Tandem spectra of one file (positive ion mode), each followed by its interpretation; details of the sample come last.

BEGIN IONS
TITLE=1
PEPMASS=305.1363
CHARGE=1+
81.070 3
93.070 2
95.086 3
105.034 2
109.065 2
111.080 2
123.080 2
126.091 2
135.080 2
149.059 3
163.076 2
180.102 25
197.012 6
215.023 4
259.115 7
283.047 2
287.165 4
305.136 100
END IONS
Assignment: Ion formula C15H22NaO5+; adduct and structure open. A better scan would help confirm this. Eluted at 191 s.

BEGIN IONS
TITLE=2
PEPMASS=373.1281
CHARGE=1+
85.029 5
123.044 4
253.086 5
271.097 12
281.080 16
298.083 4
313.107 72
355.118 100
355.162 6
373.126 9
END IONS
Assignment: Ion C20H21O7+, likely [M+H]+ of C20H20O7; structure open. Confidence 0.86. Eluted at 193 s.
Peak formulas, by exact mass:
85.029 C4H5O2+
123.044 C7H7O2+
253.086 C16H13O3+
271.097 C16H15O4+
313.107 C18H17O5+
355.118 C20H19O6+
373.126 C20H21O7+ precursor

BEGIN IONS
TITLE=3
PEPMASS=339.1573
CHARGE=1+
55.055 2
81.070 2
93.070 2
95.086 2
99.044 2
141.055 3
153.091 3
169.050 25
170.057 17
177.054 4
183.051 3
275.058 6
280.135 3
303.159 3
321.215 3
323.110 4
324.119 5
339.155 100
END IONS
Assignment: Candidate ion formulas, none certain: C14H28O7P+ 0.19. Fragments with one fitting formula: 169.050 C8H9O4+, 141.055 C7H9O3+, 99.044 C5H7O2+, 95.086 C7H11+, 93.070 C7H9+, 81.070 C6H9+, 55.055 C4H7+. Eluted at 197 s.

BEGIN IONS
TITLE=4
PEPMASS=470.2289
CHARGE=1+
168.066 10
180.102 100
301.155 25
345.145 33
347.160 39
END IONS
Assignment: Candidate ion formulas, none certain: C25H32N3O6+ 0.70. If right, neutral C25H31N3O6, [M+H]+. Assuming C25H32N3O6+: fragments: 347.160 C18H23N2O5+, 345.145 C18H21N2O5+, 301.155 C17H21N2O3+, 180.102 C10H14NO2+, 168.066 C8H10NO3+. Eluted at 200 s.

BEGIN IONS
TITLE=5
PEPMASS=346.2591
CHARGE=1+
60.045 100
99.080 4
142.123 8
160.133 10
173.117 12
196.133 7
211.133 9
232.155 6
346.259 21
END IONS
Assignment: Tentative composition C18H36NO5+. A better scan would help confirm this. Confidence 0.88. Eluted at 200 s.
Peak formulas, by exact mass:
99.080 C6H11O+
160.133 C8H18NO2+
173.117 C9H17O3+
232.155 C11H22NO4+
346.259 C18H36NO5+ precursor

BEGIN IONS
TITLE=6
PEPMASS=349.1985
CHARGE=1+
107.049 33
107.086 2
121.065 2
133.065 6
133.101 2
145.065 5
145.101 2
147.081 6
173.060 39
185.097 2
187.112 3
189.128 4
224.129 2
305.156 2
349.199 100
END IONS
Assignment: Candidate ion formulas, none certain: C16H33N2O2S2+ 0.09. Fragments with one fitting formula: 107.086 C8H11+, 107.049 C7H7O+. Eluted at 201 s.

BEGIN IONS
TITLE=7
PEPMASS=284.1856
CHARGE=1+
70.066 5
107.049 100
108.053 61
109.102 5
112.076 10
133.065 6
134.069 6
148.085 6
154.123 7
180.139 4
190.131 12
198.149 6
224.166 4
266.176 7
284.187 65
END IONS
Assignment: Tentative composition C15H26NO4+. Confidence 0.65. Eluted at 201 s.
Peak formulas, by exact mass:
70.066 C4H8N+
107.049 C7H7O+
109.102 C8H13+
112.076 C6H10NO+
133.065 C9H9O+
154.123 C9H16NO+
180.139 C11H18NO+
198.149 C11H20NO2+
266.176 C15H24NO3+
284.187 C15H26NO4+ precursor

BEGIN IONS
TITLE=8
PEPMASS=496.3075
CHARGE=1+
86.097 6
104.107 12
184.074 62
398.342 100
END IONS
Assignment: Fragments with one fitting formula: 104.107 C5H14NO+, 86.097 C5H12N+. Eluted at 202 s.

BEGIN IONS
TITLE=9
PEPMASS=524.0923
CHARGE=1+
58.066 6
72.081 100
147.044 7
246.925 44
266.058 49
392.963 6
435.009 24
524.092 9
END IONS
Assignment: Candidate ion formulas, none certain: C20H24NNaO12P+ 0.12. Fragments with one fitting formula: 72.081 C4H10N+, 58.066 C3H8N+. Eluted at 202 s.

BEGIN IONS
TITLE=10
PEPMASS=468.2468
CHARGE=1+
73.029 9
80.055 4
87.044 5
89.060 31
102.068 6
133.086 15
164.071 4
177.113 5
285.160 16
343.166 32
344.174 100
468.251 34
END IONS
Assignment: Tentative composition C21H34N5O7+. The call may need more than this one scan. Confidence 0.65. Eluted at 205 s.
Structure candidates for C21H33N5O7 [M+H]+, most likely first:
CC(O)C(NC(=O)C1CCCN1C(=O)CNC(=O)C1CCCN1)C(=O)N1CCCC1C(=O)O (in silico): 12%
none of these: 88%
Peak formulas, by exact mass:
73.029 C3H5O2+
87.044 C4H7O2+
89.060 C4H9O2+
133.086 C6H13O3+
164.071 C9H10NO2+
285.160 C17H21N2O2+
343.166 C19H23N2O4+
344.174 C19H24N2O4+•
468.251 C21H34N5O7+ precursor

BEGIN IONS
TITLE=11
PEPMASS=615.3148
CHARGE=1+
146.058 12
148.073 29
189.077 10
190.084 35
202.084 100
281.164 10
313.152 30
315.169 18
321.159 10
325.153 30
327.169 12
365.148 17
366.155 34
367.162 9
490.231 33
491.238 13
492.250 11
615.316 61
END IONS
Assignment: Tentatively Urobilinogen, CCC1=C(C)C(Cc2[nH]c(Cc3[nH]c(CC4NC(=O)C(C)=C4CC)c(C)c3CCC(=O)O)c(CCC(=O)O)c2C)NC1=O (C33H44N4O6, [M+Na]+). Class: Tetrapyrroles and derivatives. Confidence 0.63. Eluted at 206 s.
Structure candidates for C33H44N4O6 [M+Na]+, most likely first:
Urobilinogen, CCC1=C(C)C(Cc2[nH]c(Cc3[nH]c(CC4NC(=O)C(C)=C4CC)c(C)c3CCC(=O)O)c(CCC(=O)O)c2C)NC1=O: 63%
CCC1=C(C)C(Cc2[nH]c(Cc3[nH]c(CC4NC(=O)C(CC)=C4C)c(C)c3CCC(=O)O)c(CCC(=O)O)c2C)NC1=O: 4%
none of these: 33%
Peak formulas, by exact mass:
146.058 C7H9NNaO+
148.073 C7H11NNaO+
190.084 C9H13NNaO2+
202.084 C10H13NNaO2+
281.164 C18H21N2O+
315.169 C16H24N2NaO3+
321.159 C20H21N2O2+
325.153 C17H22N2NaO3+
327.169 C17H24N2NaO3+
365.148 C19H22N2NaO4+
366.155 C19H23N2NaO4+•
367.162 C16H23N4O6+
490.231 C26H33N3NaO5+
492.250 C28H34N3O5+
615.316 C33H44N4NaO6+ precursor

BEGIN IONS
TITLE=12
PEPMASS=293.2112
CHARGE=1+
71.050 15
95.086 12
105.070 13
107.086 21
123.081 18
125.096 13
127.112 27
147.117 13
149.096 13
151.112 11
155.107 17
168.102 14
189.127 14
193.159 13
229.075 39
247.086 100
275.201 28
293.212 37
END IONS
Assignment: Ion formula C18H29O3+; adduct and structure open. Confidence 0.99. Eluted at 207 s.
Peak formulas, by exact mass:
71.050 C4H7O+
95.086 C7H11+
105.070 C8H9+
107.086 C8H11+
123.081 C8H11O+
125.096 C8H13O+
127.112 C8H15O+
147.117 C11H15+
149.096 C10H13O+
151.112 C10H15O+
155.107 C9H15O2+
189.127 C13H17O+
193.159 C13H21O+
275.201 C18H27O2+
293.212 C18H29O3+ precursor

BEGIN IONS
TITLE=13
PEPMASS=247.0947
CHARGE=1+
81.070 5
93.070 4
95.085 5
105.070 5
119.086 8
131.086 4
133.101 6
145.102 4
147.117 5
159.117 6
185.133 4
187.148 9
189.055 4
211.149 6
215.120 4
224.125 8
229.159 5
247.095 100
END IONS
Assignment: Fragments with one fitting formula: 147.117 C11H15+, 145.102 C11H13+, 133.101 C10H13+, 131.086 C10H11+, 119.086 C9H11+, 105.070 C8H9+, 95.085 C7H11+, 93.070 C7H9+, 81.070 C6H9+. Eluted at 210 s.

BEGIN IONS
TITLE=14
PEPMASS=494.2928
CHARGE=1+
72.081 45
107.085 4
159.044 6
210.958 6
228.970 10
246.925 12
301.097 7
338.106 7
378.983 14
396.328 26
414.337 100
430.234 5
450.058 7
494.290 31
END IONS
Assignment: Candidate ion formulas, none certain: C27H44NO5S+ 0.09. Fragments with one fitting formula: 72.081 C4H10N+. Eluted at 210 s.

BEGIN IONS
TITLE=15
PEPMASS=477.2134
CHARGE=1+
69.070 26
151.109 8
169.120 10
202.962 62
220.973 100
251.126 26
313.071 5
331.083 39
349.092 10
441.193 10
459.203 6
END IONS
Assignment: Ion C20H38NaO9S+, likely [M+Na]+ of C20H38O9S; structure open. Class: Fatty Acyls. Confidence 0.86. Eluted at 210 s.
Peak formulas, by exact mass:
69.070 C5H9+
151.109 C8H16NaO+
169.120 C8H18NaO2+
202.962 C4H4NaO6S+
220.973 C4H6NaO7S+
251.126 C12H20NaO4+
331.083 C12H20NaO7S+
349.092 C12H22NaO8S+
459.203 C20H36NaO8S+

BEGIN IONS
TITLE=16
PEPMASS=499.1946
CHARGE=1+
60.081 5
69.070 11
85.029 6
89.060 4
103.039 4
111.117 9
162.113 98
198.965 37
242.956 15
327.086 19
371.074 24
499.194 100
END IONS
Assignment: Fragments with one fitting formula: 162.113 C7H16NO3+, 111.117 C8H15+, 85.029 C4H5O2+, 69.070 C5H9+. Eluted at 211 s.

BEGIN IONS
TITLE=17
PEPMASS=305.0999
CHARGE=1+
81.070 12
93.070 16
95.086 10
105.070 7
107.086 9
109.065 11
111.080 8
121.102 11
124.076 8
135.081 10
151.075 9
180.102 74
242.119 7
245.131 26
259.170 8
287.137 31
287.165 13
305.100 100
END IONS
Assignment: Tentative composition C14H18NaO6+. Eluted at 211 s.

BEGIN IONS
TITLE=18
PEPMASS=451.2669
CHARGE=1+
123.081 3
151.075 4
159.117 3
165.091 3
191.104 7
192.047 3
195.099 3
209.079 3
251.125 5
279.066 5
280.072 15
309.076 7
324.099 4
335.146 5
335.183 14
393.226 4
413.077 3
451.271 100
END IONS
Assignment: Fragments with one fitting formula: 159.117 C12H15+, 123.081 C8H11O+. Eluted at 212 s.

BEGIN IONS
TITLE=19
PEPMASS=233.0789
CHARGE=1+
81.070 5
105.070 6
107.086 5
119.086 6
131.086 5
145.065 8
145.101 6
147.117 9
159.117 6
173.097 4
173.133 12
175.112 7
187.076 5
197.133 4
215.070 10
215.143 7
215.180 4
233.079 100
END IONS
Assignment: Tentative composition C11H14NaO4+. A better scan would help confirm this. Eluted at 212 s.

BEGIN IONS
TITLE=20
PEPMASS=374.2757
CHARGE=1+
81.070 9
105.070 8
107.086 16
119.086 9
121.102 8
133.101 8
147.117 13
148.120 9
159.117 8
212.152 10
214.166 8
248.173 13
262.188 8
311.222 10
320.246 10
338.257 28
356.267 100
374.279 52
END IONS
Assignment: Fragments with one fitting formula: 159.117 C12H15+, 147.117 C11H15+, 133.101 C10H13+, 121.102 C9H13+, 119.086 C9H11+, 107.086 C8H11+, 105.070 C8H9+, 81.070 C6H9+. Eluted at 212 s.

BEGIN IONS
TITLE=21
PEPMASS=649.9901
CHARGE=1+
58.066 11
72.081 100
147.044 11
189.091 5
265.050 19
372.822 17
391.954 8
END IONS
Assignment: Fragments with one fitting formula: 72.081 C4H10N+, 58.066 C3H8N+. Eluted at 212 s.

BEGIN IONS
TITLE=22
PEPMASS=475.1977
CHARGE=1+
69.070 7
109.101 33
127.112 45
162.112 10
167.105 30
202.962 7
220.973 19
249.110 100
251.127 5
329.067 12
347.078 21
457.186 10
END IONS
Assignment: Tentative composition C20H36NaO9S+. Confidence 0.76. Eluted at 212 s.
Peak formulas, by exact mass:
69.070 C5H9+
109.101 C8H13+
127.112 C8H15O+
167.105 C8H16NaO2+
202.962 C4H4NaO6S+
220.973 C4H6NaO7S+
249.110 C12H18NaO4+
329.067 C12H18NaO7S+
347.078 C12H20NaO8S+
457.186 C20H34NaO8S+

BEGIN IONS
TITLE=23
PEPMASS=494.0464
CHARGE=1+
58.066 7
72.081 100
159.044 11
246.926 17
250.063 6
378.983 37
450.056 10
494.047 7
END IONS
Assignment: Candidate ion formulas, none certain: C18H18NNaO12P+ 0.27. Fragments with one fitting formula: 72.081 C4H10N+, 58.066 C3H8N+. Eluted at 213 s.

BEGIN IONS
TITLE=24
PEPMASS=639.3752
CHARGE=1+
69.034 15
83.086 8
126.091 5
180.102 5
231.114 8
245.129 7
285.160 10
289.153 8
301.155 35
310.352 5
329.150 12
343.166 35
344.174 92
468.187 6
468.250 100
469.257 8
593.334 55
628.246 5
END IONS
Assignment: Tentative composition C35H51N4O7+. Class: Tetrapyrroles and derivatives. Confidence 0.77. Eluted at 213 s.
Peak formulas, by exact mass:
69.034 C4H5O+
83.086 C6H11+
126.091 C7H12NO+
180.102 C10H14NO2+
231.114 C13H15N2O2+
245.129 C14H17N2O2+
285.160 C17H21N2O2+
301.155 C17H21N2O3+
329.150 C18H21N2O4+
343.166 C19H23N2O4+
344.174 C19H24N2O4+•
468.250 C26H34N3O5+
593.334 C33H45N4O6+

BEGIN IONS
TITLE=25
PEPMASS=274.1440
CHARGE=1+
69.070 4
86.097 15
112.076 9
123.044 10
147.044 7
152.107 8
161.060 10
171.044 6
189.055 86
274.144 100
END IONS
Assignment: Tentatively O=C(C=CC=Cc1ccc(O)c(O)c1)N1CCCCC1 (C16H19NO3, [M+H]+). Class: Piperidines. Confidence 0.66. Eluted at 216 s.
Structure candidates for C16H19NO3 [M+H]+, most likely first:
O=C(C=CC=Cc1ccc(O)c(O)c1)N1CCCCC1: 66%
none of these: 34%
Peak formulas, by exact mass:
69.070 C5H9+
86.097 C5H12N+
112.076 C6H10NO+
123.044 C7H7O2+
147.044 C9H7O2+
152.107 C9H14NO+
161.060 C10H9O2+
171.044 C11H7O2+
189.055 C11H9O3+
274.144 C16H20NO3+ precursor

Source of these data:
Organism or sample type: Homo sapiens
Acquired on: Q Exactive
Preparation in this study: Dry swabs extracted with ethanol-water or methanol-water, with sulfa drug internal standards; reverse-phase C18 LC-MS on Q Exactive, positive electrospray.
Time: day 10
Material: feces swab
Extract: ethanol-water (9:1)
Treatment: bacteriophage therapy with antibiotics
Method: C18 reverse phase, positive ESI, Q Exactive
Clinical group: Staphylococcus aureus device infection
Study: Bacteriophage
Tags: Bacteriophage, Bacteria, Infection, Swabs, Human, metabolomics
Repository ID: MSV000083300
